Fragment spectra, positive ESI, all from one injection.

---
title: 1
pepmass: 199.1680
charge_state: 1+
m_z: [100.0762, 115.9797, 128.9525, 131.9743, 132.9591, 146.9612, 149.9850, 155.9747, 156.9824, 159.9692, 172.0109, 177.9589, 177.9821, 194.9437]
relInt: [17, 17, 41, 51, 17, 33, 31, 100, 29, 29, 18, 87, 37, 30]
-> Tentative composition C12H23O2+. This scan alone may not settle the call. Much of the strong signal is not assigned to this ion. RT = 0.5 min

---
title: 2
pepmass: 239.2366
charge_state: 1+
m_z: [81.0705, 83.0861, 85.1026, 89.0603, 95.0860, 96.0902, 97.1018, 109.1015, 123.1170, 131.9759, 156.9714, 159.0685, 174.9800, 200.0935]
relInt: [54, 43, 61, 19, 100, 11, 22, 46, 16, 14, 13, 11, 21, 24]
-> Likely formula C16H32O2 ([M+H-H2O]+, ion C16H31O+). This scan alone may not settle the call. RT = 5.8 min.
Possible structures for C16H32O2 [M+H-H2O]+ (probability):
  Palmitic acid, CCCCCCCCCCCCCCCC(=O)O, p=0.22
  Ethyl myristate, CCCCCCCCCCCCCC(=O)OCC, p=0.04
  none of these, p=0.74
Fragment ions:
  81.0705: C6H9+
  83.0861: C6H11+
  95.0860: C7H11+
  97.1018: C7H13+
  109.1015: C8H13+
  123.1170: C9H15+

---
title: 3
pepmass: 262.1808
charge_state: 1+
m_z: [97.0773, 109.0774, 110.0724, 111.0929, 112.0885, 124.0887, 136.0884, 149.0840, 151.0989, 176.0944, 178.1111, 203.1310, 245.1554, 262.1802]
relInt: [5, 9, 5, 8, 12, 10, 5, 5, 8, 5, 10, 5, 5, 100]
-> Tentative composition C16H24NO2+. This scan alone may not settle the call. RT = 7.5 min

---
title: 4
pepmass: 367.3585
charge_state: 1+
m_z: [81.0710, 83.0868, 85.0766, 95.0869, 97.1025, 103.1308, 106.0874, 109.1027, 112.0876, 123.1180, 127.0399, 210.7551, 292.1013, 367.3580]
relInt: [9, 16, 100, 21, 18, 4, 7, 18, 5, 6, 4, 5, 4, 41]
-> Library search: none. Formula: undetermined. By mass alone: 123.1180 C9H15+, 106.0874 C4H12NO2+, 85.0766 C4H9N2+, 81.0710 C6H9+. RT = 6.2 min

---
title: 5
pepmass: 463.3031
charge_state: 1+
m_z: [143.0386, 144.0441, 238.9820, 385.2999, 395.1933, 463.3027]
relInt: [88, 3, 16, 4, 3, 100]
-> Ion formula C25H44NaO6+; adduct and structure open. This ion alone may not settle the call. Much of the strong signal is not assigned to this ion. RT = 5.5 min

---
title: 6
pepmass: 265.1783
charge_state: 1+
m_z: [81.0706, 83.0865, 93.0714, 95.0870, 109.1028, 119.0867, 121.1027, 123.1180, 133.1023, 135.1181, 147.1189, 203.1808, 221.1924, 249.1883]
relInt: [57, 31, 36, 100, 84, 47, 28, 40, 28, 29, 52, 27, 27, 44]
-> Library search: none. Formula: undetermined. By mass alone: 123.1180 C9H15+, 83.0865 C6H11+, 81.0706 C6H9+. RT = 4.9 min

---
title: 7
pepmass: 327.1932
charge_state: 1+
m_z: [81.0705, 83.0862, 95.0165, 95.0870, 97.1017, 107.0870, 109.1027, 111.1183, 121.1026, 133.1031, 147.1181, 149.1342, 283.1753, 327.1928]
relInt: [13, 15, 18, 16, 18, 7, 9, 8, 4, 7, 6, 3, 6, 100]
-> Ion formula C19H28NaO3+; adduct and structure open. This ion alone may not settle the call. RT = 5.3 min.
Fragment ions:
  81.0705: C6H9+
  83.0862: C6H11+
  97.1017: C7H13+
  107.0870: C8H11+
  111.1183: C8H15+
  121.1026: C9H13+
  147.1181: C11H15+
  149.1342: C11H17+
  327.1928: C19H28NaO3+ precursor

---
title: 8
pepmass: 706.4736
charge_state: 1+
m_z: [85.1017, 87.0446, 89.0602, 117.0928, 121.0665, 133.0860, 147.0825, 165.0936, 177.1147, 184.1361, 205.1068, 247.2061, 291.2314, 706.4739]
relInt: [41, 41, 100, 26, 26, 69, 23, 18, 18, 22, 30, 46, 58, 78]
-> Likely formula C36H64O12 ([M+NH4]+, ion C36H68NO12+). This scan alone may not settle the call. RT = 5.6 min.
Possible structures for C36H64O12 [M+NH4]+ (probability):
  CCCCCCCCCc1ccc(OCCOCCOCCOCCOCCOCCOCCOCCOCCOCCC(=O)O)cc1, p=0.24
  CCCCCCCCCc1ccc(OCCOCCOCCOCCOCCOCCOCCOCCOCCOCC(=O)OC)cc1, p=0.08
  CCCCCCCCc1ccc(OCCOCCOCCOCCOCCOCCOCCOCCOCCOCCC(=O)OC)cc1, p=0.03
  none of these, p=0.65
Fragment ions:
  85.1017: C6H13+
  87.0446: C4H7O2+
  89.0602: C4H9O2+
  133.0860: C6H13O3+
  177.1147: C11H15NO+•
  247.2061: C17H27O+
  706.4739: C36H68NO12+ precursor

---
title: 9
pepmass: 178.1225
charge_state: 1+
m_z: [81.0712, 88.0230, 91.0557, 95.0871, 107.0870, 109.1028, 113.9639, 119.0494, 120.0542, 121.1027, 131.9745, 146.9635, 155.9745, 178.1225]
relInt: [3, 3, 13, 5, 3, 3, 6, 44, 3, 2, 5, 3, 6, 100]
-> Ion formula C11H16NO+; adduct and structure open. This scan alone may not settle the call. RT = 5.5 min.
Fragment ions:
  81.0712: C6H9+
  119.0494: C8H7O+
  121.1027: C9H13+
  178.1225: C11H16NO+ precursor

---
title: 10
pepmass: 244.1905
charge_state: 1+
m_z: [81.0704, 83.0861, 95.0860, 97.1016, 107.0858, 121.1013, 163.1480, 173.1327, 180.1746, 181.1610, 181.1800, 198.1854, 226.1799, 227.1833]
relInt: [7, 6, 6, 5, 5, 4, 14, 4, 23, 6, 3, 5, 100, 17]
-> Ion formula C13H26NO3+; adduct and structure open. This ion alone may not settle the call. RT = 3.8 min

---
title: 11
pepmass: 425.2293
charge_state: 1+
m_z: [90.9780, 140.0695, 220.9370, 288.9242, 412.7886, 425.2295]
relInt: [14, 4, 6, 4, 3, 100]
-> Tentative composition C24H34NaO5+. RT = 4.9 min

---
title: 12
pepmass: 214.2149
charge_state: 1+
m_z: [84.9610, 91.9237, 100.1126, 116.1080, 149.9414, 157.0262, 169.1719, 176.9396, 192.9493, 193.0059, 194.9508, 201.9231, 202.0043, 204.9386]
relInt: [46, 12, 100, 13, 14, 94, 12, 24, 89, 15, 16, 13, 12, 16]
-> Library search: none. Formula: undetermined. RT = 0.9 min

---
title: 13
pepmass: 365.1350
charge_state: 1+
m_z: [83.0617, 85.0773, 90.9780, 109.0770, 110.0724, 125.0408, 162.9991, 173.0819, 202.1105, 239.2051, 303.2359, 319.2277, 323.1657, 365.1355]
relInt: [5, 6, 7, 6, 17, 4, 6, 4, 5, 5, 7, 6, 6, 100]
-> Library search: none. Formula: undetermined. By mass alone: 109.0770 C6H9N2+. RT = 7.6 min

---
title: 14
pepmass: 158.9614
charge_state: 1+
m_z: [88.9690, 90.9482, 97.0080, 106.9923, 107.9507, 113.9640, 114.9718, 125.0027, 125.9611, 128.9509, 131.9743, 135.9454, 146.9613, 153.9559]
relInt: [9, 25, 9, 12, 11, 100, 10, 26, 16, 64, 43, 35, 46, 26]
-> Likely inorganic or metal-containing ion. RT = 9.0 min

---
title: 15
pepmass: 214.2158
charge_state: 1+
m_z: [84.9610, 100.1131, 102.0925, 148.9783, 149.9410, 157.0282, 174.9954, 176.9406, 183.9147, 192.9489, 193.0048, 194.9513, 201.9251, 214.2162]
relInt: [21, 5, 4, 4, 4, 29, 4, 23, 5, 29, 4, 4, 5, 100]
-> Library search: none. Formula: undetermined. By mass alone: 102.0925 C5H12NO+, 100.1131 C6H14N+. RT = 8.4 min

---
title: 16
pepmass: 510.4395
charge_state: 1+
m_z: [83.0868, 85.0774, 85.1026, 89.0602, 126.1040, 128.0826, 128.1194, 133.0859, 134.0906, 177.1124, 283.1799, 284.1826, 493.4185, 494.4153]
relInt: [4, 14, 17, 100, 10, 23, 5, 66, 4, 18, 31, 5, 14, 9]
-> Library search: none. Formula: undetermined. By mass alone: 128.0826 C5H10N3O+, 89.0602 C4H9O2+. RT = 5.9 min

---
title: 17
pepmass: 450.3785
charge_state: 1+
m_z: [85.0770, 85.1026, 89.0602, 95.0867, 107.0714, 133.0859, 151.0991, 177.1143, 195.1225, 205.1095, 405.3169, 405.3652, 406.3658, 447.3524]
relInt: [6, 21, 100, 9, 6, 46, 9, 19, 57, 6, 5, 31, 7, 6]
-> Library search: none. Formula: undetermined. By mass alone: 107.0714 C4H11O3+, 95.0867 C7H11+, 89.0602 C4H9O2+, 85.0770 C4H9N2+. RT = 6.0 min

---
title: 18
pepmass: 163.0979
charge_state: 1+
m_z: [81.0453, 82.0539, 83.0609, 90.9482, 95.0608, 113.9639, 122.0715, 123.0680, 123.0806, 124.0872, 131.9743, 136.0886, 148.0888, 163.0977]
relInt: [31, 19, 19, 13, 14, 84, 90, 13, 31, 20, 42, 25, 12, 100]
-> Ion formula C8H11N4+; adduct and structure open. This scan alone may not settle the call. RT = 5.7 min.
Fragment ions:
  81.0453: C4H5N2+
  83.0609: C4H7N2+
  95.0608: C5H7N2+
  122.0715: C6H8N3+
  123.0680: C5H7N4+
  123.0806: C6H9N3+•
  124.0872: C6H10N3+
  163.0977: C8H11N4+ precursor

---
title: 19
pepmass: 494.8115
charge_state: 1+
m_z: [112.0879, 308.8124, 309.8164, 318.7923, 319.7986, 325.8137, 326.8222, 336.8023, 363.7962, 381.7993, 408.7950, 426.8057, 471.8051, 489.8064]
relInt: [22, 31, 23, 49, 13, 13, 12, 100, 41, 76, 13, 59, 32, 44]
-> Likely inorganic or metal-containing ion. RT = 7.6 min

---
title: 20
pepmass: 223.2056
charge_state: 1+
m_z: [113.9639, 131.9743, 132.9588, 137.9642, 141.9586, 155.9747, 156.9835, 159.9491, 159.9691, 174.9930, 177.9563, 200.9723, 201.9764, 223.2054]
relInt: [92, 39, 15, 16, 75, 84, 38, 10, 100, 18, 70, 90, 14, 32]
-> Tentative composition C15H27O+. This ion alone may not settle the call. Much of the strong signal is not assigned to this ion. RT = 5.6 min

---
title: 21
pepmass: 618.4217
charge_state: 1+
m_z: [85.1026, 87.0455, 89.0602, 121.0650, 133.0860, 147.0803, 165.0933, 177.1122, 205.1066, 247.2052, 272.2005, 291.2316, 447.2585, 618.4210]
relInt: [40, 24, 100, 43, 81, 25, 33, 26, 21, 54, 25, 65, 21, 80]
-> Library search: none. Formula: undetermined. By mass alone: 89.0602 C4H9O2+. RT = 5.6 min

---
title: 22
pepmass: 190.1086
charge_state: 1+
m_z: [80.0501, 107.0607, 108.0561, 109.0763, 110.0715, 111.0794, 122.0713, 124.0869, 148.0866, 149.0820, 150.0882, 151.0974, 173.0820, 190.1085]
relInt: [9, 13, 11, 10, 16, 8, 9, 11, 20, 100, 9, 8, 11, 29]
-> Ion formula C9H12N5+; adduct and structure open. This scan alone may not settle the call. RT = 6.7 min.
Fragment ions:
  80.0501: C5H6N+
  107.0607: C6H7N2+
  108.0561: C5H6N3+
  109.0763: C6H9N2+
  110.0715: C5H8N3+
  122.0713: C6H8N3+
  124.0869: C6H10N3+
  148.0866: C8H10N3+
  149.0820: C7H9N4+
  173.0820: C9H9N4+
  190.1085: C9H12N5+ precursor

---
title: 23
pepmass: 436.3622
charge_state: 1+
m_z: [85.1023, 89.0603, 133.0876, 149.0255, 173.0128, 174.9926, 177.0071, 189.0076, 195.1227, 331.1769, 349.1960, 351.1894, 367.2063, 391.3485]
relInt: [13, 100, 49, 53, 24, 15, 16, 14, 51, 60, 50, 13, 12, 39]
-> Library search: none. Formula: undetermined. By mass alone: 89.0603 C4H9O2+. RT = 5.9 min

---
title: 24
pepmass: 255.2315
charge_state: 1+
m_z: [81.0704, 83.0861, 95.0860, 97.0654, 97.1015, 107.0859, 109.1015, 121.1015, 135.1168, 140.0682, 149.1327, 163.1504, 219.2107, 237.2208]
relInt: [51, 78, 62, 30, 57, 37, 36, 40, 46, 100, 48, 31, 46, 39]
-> Ion formula C16H31O2+; adduct and structure open. Likely class: Fatty Acyls. RT = 5.1 min.
Fragment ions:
  81.0704: C6H9+
  83.0861: C6H11+
  95.0860: C7H11+
  97.0654: C6H9O+
  97.1015: C7H13+
  107.0859: C8H11+
  109.1015: C8H13+
  121.1015: C9H13+
  135.1168: C10H15+

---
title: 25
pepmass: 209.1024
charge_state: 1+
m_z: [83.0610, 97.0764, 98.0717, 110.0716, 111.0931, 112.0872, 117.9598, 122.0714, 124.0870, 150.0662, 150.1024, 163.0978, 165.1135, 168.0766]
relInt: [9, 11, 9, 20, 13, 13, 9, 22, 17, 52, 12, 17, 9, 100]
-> Tentative composition C9H13N4O2+. RT = 7.6 min.
Fragment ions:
  83.0610: C4H7N2+
  97.0764: C5H9N2+
  98.0717: C4H8N3+
  110.0716: C5H8N3+
  111.0931: C6H11N2+
  112.0872: C5H10N3+
  122.0714: C6H8N3+
  124.0870: C6H10N3+
  150.0662: C7H8N3O+
  150.1024: C8H12N3+
  163.0978: C8H11N4+
  165.1135: C8H13N4+
  168.0766: C7H10N3O2+

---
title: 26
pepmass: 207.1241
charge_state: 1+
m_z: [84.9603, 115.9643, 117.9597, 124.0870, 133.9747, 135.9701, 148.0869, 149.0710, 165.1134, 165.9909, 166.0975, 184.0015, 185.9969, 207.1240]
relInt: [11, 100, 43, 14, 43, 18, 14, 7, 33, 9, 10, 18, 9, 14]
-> Ion formula C10H15N4O+; adduct and structure open. This scan alone may not settle the call. Much of the strong signal is not assigned to this ion. RT = 7.8 min

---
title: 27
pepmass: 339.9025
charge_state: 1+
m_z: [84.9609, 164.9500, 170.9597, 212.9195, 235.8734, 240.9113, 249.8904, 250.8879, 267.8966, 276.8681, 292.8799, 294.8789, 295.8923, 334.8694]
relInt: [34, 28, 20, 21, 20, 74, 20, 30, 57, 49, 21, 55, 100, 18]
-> Likely inorganic or metal-containing ion. RT = 7.9 min

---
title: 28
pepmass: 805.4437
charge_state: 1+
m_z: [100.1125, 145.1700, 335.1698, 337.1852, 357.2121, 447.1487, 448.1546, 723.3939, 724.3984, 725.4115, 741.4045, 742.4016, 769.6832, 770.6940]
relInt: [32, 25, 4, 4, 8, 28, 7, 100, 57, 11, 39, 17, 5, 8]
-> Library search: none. Formula: undetermined. By mass alone: 145.1700 C8H21N2+, 100.1125 C6H14N+. RT = 6.1 min

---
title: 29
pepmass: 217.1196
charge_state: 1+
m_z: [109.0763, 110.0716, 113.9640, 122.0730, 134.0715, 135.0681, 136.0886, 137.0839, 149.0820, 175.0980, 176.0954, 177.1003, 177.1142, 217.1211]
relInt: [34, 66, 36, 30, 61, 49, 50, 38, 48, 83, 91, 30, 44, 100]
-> Tentative composition C10H13N6+. This scan alone may not settle the call. RT = 5.9 min

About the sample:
Species: Homo sapiens
MS platform: Q Exactive
Preparation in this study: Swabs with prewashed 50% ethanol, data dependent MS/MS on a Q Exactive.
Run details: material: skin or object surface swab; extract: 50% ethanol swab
Data set: MS Group 4 Person 4.1 through 4.4
